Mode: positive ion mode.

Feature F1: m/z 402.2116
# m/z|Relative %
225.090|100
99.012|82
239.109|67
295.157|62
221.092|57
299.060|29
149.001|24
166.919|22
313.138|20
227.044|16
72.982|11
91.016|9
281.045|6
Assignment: Reads as siloxane background ion. This scan alone may not settle the call. Confidence 0.93. It comes off at 17.3 min.

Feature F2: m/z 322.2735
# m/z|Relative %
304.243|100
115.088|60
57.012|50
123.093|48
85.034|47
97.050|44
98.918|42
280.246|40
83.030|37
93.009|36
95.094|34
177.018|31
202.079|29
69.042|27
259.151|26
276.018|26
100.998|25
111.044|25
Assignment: Ion formula probably C20H36NO2+. It comes off at 17.3 min.

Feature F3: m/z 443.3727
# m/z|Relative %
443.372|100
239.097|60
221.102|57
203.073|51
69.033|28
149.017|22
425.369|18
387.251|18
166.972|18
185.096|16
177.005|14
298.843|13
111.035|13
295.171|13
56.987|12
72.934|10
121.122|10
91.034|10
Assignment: No formula scored well. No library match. It comes off at 17.3 min.

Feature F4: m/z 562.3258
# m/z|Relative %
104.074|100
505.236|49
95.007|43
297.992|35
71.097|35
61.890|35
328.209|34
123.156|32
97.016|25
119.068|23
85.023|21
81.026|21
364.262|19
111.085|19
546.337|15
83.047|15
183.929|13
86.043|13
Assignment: Ion formula probably C26H54KNO7P+. This scan alone may not settle the call. Much of the strong signal is not assigned to this ion. It comes off at 17.3 min.

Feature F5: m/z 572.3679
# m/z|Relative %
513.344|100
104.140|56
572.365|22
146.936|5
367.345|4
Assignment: Ion formula C28H56NNaO7P+; adduct and structure open. This scan alone may not settle the call. Much of the strong signal is not assigned to this ion. It comes off at 17.3 min.

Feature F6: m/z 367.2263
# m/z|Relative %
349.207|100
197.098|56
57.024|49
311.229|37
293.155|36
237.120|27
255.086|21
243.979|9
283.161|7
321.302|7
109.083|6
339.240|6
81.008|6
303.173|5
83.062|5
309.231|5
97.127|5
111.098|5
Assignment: Ion formula C24H31O3+; adduct and structure open. This scan alone may not settle the call. Much of the strong signal is not assigned to this ion. It comes off at 17.3 min.

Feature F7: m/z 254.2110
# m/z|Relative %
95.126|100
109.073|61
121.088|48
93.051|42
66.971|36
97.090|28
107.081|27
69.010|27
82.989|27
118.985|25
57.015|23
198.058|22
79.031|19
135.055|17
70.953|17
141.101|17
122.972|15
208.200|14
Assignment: No formula scored well. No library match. It comes off at 17.3 min.

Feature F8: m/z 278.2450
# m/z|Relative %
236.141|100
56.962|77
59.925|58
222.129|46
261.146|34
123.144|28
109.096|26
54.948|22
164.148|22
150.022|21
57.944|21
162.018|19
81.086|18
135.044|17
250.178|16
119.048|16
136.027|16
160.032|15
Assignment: Ion formula C16H33NNaO+; adduct and structure open. Another ion of the same compound would help confirm this. Much of the strong signal is not assigned to this ion. It comes off at 17.3 min.

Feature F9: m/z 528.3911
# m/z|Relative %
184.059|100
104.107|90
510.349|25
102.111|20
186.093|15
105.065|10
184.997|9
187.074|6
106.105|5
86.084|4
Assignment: No formula scored well. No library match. It comes off at 17.3 min.

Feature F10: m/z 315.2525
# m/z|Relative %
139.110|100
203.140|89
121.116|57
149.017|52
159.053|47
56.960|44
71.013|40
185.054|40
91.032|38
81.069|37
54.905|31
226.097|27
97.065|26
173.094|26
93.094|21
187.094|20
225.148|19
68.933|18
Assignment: No formula scored well. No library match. It comes off at 17.3 min.

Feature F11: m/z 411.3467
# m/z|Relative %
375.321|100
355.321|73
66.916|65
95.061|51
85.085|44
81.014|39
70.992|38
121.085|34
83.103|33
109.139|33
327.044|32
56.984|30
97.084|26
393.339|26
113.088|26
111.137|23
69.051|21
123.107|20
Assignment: Ion formula probably C25H47O4+. It comes off at 17.3 min.

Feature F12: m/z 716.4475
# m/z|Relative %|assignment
184.088|100|
533.414|28|
657.377|26|
86.064|7|
185.060|5|C12H9O2+
Assignment: Tentatively the lipid PS 29:0 (C35H68NO10P, [M+Na]+). Another ion of the same compound would help confirm this. Confidence 0.63. It comes off at 17.3 min.

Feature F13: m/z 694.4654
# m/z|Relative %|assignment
183.964|100|C2H3NO7P+
184.915|20|
185.937|9|
270.283|8|
664.471|8|
465.162|6|
625.439|5|
Assignment: Tentatively the lipid PS 29:0 (C35H68NO10P, [M+H]+). This scan alone may not settle the call. Confidence 0.64. It comes off at 17.3 min.

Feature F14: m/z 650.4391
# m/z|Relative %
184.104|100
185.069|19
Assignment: Ion formula C33H65NO9P+; adduct and structure open. This scan alone may not settle the call. Much of the strong signal is not assigned to this ion. It comes off at 17.4 min.

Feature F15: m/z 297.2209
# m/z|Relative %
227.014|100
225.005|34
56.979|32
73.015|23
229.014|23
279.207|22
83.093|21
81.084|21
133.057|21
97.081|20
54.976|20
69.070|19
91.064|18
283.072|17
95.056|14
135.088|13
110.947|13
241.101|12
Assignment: No formula scored well. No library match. It comes off at 17.4 min.

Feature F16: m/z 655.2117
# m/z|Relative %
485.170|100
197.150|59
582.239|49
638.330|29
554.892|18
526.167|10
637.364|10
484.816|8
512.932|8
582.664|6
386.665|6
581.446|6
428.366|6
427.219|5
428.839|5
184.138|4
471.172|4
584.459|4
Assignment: Precursor loses C5H7NO3 to 526.167. Candidate ion formulas, none certain: C31H40N2NaO8S2+, score 0.11. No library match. It comes off at 17.4 min.

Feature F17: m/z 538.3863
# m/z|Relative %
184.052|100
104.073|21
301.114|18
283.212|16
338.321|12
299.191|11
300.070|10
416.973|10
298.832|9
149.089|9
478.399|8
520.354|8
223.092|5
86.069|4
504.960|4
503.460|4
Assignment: Ion formula probably C27H57NO7P+. Class: Glycerophospholipids. Confidence 0.81. It comes off at 17.4 min.

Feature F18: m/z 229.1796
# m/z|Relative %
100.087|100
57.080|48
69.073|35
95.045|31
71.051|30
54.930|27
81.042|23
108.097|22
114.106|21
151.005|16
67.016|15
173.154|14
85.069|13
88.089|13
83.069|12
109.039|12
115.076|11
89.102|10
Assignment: No formula scored well. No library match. It comes off at 17.4 min.

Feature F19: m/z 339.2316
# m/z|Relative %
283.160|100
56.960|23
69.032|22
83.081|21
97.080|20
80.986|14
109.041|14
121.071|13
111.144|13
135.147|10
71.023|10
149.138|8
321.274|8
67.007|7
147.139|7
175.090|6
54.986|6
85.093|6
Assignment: Ion formula probably C23H31O2+. This scan alone may not settle the call. Much of the strong signal is not assigned to this ion. It comes off at 17.4 min.

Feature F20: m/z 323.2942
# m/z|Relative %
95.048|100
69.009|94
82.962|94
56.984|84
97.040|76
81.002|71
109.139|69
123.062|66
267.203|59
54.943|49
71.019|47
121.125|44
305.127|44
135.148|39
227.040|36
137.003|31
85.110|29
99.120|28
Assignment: No formula scored well. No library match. It comes off at 17.4 min.

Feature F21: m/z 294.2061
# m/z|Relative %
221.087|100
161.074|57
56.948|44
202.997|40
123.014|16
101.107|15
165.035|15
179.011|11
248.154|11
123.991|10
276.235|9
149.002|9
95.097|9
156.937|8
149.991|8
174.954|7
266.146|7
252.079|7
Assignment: Ion formula probably C17H28NO3+. Much of the strong signal is not assigned to this ion. It comes off at 17.4 min.

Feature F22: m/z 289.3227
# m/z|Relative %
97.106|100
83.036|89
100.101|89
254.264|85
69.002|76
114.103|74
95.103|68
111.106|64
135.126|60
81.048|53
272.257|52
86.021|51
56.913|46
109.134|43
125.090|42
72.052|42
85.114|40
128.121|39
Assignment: No formula scored well. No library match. It comes off at 17.4 min.

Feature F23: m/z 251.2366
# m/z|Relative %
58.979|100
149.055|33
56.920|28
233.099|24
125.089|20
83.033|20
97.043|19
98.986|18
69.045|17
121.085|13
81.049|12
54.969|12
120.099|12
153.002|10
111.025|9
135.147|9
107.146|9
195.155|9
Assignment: No formula scored well. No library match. It comes off at 17.4 min.

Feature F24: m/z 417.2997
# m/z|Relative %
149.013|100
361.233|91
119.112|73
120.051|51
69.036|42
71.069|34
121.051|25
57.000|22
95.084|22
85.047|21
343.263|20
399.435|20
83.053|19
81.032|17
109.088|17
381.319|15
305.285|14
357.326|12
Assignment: No formula scored well. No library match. It comes off at 17.4 min.

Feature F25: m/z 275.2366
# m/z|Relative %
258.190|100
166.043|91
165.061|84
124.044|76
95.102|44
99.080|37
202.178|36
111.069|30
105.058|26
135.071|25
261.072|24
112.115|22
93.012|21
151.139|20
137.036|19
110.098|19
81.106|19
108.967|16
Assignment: No formula scored well. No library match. It comes off at 17.4 min.

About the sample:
Sample origin: Homo sapiens
Instrument: Orbitrap Eclipse
Study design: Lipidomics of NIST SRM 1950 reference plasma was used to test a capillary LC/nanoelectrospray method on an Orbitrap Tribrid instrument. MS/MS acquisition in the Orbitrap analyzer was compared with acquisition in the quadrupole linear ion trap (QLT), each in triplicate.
Method: MS/MS in quadrupole linear ion trap
Material: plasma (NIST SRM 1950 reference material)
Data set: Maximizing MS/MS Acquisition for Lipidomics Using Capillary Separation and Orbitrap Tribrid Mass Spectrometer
